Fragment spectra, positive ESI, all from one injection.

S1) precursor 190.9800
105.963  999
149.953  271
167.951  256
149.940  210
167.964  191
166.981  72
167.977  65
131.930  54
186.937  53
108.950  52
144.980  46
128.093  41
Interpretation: Likely inorganic or metal-containing ion. Elutes at 377 s.

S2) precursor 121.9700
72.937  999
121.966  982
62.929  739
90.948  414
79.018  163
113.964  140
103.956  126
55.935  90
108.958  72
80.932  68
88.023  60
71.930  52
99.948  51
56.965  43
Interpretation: Likely inorganic or metal-containing ion. Elutes at 377 s.

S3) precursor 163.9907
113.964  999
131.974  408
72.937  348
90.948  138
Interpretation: Likely inorganic or metal-containing ion. Elutes at 376 s.

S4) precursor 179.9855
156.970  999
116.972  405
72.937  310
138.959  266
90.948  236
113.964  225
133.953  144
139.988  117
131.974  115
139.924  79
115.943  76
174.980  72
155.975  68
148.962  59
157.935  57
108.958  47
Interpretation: Likely iron adduct ion: FeC5H6N3O+. Elutes at 366 s.

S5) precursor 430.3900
311.294  999 (C20H39O2+)
430.388  209 (C25H52NO4+ (precursor))
312.297  164
Interpretation: Best ion formula, uncertain: C25H52NO4+. This scan alone may not settle the call. Elutes at 366 s.
Structure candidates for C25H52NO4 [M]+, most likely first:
- bis(2-hydroxyethyl)-methyl-(2-octadecanoyloxyethyl)azanium, CCCCCCCCCCCCCCCCCC(=O)OCC[N+](C)(CCO)CCO: 26%
- something else: 74%

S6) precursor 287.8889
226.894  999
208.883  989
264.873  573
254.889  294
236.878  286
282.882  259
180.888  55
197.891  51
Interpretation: Likely inorganic or metal-containing ion. Elutes at 368 s.

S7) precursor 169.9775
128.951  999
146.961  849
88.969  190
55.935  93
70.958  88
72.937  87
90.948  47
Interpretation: Likely inorganic or metal-containing ion. Elutes at 375 s.

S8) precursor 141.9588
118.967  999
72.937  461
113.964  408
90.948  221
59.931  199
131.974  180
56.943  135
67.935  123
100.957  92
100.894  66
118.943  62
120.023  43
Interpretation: Likely inorganic or metal-containing ion. Elutes at 370 s.

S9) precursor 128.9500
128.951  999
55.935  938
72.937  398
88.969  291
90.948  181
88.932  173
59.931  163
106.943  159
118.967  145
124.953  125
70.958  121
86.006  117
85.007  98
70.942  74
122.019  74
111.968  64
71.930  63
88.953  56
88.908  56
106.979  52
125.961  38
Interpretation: Likely inorganic or metal-containing ion. Elutes at 372 s.

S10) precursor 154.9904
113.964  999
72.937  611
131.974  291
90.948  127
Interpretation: Likely inorganic or metal-containing ion. Elutes at 376 s.

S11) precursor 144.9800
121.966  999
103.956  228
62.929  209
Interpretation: Likely inorganic or metal-containing ion. This scan alone may not settle the call. Elutes at 370 s.

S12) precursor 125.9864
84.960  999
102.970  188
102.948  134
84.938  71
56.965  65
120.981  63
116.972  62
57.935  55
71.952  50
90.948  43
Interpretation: Likely inorganic or metal-containing ion. Elutes at 376 s.

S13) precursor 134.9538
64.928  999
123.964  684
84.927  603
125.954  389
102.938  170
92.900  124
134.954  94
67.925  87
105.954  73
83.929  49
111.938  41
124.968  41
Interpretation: Likely inorganic or metal-containing ion. Elutes at 369 s.

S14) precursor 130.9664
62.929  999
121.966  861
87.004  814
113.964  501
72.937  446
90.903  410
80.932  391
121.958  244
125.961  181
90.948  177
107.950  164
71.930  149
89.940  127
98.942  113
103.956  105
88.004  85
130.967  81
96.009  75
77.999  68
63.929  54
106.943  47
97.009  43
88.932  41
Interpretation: Likely inorganic or metal-containing ion. Elutes at 372 s.

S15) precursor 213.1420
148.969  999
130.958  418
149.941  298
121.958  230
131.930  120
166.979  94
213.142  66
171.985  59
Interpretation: Likely inorganic or metal-containing ion. Elutes at 367 s.

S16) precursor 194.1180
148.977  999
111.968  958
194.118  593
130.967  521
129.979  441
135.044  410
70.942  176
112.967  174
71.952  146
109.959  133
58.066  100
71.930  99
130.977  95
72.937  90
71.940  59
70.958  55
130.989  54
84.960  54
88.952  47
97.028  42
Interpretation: Ion C11H16NO2+, likely [M]+ of C11H16NO2; structure open. Some main peaks are unassigned, so the spectrum may be mixed. Elutes at 371 s.

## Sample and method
Mass spectrometer: Q Exactive
Sample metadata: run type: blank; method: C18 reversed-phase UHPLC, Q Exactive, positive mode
Data set: SEED - Rat Cecum
Tags: SEED, CMI, rat, cecum
Accession: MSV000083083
